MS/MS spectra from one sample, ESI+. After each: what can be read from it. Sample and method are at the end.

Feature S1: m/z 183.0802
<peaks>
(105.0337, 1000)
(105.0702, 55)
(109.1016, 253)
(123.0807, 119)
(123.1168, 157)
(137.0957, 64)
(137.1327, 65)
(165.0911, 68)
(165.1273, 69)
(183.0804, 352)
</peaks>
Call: Small ions: 109.1016 C8H13+, 105.0702 C8H9+. No formula scored well. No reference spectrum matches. Elutes at 2 s.

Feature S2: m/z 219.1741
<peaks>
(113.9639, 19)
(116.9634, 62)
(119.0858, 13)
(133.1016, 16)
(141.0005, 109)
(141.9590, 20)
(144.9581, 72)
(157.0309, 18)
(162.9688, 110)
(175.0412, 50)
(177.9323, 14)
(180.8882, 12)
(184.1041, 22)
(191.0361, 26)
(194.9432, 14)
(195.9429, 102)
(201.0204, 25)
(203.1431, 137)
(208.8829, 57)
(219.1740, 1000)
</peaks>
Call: Small ions: 133.1016 C10H13+, 119.0858 C9H11+. No formula scored well. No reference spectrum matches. Elutes at 32 s.

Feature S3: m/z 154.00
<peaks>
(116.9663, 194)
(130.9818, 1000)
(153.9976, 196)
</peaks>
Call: Likely inorganic or metal-containing ion. Elutes at 39 s.

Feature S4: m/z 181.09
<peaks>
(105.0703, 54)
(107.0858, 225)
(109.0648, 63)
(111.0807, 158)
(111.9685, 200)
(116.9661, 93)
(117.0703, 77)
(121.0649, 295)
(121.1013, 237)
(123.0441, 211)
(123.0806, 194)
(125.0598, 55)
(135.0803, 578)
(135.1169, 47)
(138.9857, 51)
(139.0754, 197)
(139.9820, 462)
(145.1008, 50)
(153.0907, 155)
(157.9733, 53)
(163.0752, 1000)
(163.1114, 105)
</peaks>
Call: No formula scored well. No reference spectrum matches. Elutes at 40 s.

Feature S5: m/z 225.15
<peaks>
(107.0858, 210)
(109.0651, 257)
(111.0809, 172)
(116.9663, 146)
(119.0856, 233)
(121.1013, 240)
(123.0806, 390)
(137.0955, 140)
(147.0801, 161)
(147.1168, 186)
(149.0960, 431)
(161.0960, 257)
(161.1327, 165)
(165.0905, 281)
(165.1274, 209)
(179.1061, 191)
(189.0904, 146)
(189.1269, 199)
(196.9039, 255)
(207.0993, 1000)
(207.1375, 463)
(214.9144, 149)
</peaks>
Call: Small ions: 165.1274 C11H17O+, 161.1327 C12H17+, 149.0960 C10H13O+, 147.1168 C11H15+, 123.0806 C8H11O+, 119.0856 C9H11+, 111.0809 C7H11O+, 109.0651 C7H9O+, 107.0858 C8H11+. No formula scored well. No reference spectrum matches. Elutes at 43 s.

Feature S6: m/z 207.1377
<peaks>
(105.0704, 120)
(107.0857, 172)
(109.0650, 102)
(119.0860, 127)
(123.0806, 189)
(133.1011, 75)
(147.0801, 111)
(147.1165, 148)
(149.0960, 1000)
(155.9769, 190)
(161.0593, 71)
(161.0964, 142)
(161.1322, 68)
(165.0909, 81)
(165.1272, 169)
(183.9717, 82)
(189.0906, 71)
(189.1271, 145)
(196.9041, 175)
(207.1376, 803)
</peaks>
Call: Small ions: 165.1272 C11H17O+, 161.1322 C12H17+, 149.0960 C10H13O+, 147.1165 C11H15+, 133.1011 C10H13+, 123.0806 C8H11O+, 119.0860 C9H11+, 109.0650 C7H9O+, 107.0857 C8H11+, 105.0704 C8H9+. No formula scored well. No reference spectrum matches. Elutes at 43 s.

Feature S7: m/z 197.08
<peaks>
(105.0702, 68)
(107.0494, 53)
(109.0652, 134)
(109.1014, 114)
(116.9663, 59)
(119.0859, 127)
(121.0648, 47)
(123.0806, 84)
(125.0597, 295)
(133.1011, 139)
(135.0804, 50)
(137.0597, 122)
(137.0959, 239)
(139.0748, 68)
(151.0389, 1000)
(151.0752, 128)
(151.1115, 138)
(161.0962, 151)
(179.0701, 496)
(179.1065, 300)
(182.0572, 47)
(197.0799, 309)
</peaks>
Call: Small ions: 137.0959 C9H13O+, 135.0804 C9H11O+, 125.0597 C7H9O2+, 123.0806 C8H11O+, 119.0859 C9H11+, 109.1014 C8H13+, 109.0652 C7H9O+, 107.0494 C7H7O+, 105.0702 C8H9+. No formula scored well. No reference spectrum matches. Elutes at 45 s.

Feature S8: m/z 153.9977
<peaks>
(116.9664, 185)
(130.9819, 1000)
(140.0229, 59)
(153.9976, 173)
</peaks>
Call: Likely inorganic or metal-containing ion. Elutes at 53 s.

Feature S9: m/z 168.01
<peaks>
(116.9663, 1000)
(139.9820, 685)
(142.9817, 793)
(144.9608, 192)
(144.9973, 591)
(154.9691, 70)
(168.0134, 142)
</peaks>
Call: Likely inorganic or metal-containing ion. Elutes at 98 s.

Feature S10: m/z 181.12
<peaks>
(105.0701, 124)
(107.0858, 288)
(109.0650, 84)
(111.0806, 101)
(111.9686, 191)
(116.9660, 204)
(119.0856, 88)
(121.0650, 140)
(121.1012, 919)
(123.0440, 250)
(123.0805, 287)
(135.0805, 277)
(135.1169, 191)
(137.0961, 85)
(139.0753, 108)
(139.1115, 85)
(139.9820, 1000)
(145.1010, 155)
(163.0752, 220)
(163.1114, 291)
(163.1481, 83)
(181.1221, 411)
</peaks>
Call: Small ions: 139.1115 C9H15O+, 137.0961 C9H13O+, 135.0805 C9H11O+, 123.0805 C8H11O+, 121.0650 C8H9O+, 111.0806 C7H11O+, 109.0650 C7H9O+, 107.0858 C8H11+, 105.0701 C8H9+. No formula scored well. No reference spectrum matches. Elutes at 115 s.

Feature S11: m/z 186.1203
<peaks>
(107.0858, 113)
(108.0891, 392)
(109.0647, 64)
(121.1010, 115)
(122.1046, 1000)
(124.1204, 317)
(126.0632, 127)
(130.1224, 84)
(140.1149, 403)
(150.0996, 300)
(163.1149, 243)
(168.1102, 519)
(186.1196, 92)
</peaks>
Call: Composition C10H17O3+; not identified further. The selected precursor is its M+1 isotope peak. Elutes at 120 s.

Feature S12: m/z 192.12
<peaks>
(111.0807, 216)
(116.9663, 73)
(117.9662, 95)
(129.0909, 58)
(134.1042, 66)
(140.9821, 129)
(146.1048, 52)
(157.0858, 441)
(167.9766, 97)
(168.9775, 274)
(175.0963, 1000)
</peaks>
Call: No formula scored well. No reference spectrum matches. Elutes at 130 s.

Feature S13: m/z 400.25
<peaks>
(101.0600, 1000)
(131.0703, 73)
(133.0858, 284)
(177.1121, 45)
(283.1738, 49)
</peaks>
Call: Small ions: 133.0858 C6H13O3+, 131.0703 C6H11O3+, 101.0600 C5H9O2+. Often a marker: 133.0858 (polyethylene glycol unit); isomers are possible. No formula scored well. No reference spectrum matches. Elutes at 132 s.

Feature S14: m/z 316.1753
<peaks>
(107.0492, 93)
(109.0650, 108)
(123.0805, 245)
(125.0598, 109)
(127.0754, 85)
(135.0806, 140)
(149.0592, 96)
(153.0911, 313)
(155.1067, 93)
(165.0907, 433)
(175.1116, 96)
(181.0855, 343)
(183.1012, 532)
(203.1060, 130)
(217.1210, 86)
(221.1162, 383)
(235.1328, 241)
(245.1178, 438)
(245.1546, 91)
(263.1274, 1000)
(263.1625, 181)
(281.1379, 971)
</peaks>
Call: Small ions: 155.1067 C9H15O2+, 135.0806 C9H11O+, 127.0754 C7H11O2+, 125.0598 C7H9O2+, 123.0805 C8H11O+, 109.0650 C7H9O+, 107.0492 C7H7O+. No formula scored well. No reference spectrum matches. Elutes at 135 s.

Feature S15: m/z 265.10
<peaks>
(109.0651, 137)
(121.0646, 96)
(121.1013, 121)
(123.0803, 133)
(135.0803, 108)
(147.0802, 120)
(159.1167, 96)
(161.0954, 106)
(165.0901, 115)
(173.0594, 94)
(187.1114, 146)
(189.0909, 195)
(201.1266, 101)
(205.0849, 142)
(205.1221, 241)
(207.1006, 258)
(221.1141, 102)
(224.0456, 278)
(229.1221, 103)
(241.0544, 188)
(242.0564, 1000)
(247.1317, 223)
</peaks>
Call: Small ions: 159.1167 C12H15+, 135.0803 C9H11O+, 123.0803 C8H11O+, 121.0646 C8H9O+, 109.0651 C7H9O+. No formula scored well. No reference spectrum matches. Elutes at 135 s.

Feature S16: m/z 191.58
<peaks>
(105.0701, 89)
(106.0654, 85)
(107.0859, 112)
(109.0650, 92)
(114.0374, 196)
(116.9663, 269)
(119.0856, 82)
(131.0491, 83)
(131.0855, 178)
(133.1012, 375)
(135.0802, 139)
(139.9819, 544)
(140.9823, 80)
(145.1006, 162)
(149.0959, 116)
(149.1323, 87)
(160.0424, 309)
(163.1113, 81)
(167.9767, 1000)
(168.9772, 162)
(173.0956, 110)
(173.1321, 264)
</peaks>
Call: No formula scored well. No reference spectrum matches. Elutes at 138 s.

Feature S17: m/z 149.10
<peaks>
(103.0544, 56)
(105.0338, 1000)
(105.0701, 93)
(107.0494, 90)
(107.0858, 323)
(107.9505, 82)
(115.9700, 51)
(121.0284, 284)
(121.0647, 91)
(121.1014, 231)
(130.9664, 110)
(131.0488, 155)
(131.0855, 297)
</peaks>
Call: No formula scored well. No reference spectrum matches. Elutes at 143 s.

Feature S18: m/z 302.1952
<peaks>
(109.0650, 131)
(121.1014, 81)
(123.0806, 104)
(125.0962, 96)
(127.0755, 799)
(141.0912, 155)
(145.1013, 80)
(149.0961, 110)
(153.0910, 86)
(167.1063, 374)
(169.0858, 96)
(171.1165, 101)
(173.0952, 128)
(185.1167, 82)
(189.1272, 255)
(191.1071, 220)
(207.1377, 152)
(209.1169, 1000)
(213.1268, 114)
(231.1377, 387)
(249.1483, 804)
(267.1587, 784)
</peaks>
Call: Small ions: 171.1165 C13H15+, 145.1013 C11H13+, 141.0912 C8H13O2+, 127.0755 C7H11O2+, 125.0962 C8H13O+, 123.0806 C8H11O+, 109.0650 C7H9O+. No formula scored well. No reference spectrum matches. Elutes at 144 s.

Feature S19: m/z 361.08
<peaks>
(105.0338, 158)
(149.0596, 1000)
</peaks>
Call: No formula scored well. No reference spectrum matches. Elutes at 171 s.

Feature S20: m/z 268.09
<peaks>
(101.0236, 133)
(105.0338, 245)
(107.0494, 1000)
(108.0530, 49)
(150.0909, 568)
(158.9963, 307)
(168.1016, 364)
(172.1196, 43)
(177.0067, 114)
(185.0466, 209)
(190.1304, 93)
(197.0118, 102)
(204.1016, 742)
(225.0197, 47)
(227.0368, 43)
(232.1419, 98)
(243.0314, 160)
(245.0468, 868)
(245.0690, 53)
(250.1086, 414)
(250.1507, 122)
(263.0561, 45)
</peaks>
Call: Small ions: 101.0236 C4H5O3+. No formula scored well. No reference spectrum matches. Elutes at 171 s.

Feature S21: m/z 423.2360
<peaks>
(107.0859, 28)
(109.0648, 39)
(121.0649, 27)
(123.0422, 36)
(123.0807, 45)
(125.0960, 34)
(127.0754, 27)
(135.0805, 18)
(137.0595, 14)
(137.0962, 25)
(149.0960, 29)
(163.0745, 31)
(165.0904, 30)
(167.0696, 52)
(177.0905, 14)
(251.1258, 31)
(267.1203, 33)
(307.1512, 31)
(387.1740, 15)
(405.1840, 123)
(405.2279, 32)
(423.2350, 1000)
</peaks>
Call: Small ions: 149.0960 C10H13O+, 137.0962 C9H13O+, 135.0805 C9H11O+, 127.0754 C7H11O2+, 125.0960 C8H13O+, 123.0807 C8H11O+, 121.0649 C8H9O+, 109.0648 C7H9O+, 107.0859 C8H11+. No formula scored well. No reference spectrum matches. Elutes at 182 s.

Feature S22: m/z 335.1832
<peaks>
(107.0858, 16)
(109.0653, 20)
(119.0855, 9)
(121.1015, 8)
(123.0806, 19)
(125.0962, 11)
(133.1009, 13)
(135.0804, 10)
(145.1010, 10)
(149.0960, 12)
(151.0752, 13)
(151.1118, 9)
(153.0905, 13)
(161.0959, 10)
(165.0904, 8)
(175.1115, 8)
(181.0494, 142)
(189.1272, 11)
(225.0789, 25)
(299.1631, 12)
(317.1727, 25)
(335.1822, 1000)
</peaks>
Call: Small ions: 151.1118 C10H15O+, 149.0960 C10H13O+, 145.1010 C11H13+, 135.0804 C9H11O+, 133.1009 C10H13+, 125.0962 C8H13O+, 123.0806 C8H11O+, 119.0855 C9H11+, 109.0653 C7H9O+, 107.0858 C8H11+. No formula scored well. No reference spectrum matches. Elutes at 184 s.

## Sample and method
Listed for the study as a whole: Homo sapiens, Felis catus
Acquired on: qExactive
Extract: 70% methanol swab extract
Method: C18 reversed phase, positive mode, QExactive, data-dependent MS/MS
Dataset: Fermentation Festival Samples GNPS
Keywords: Fermentation
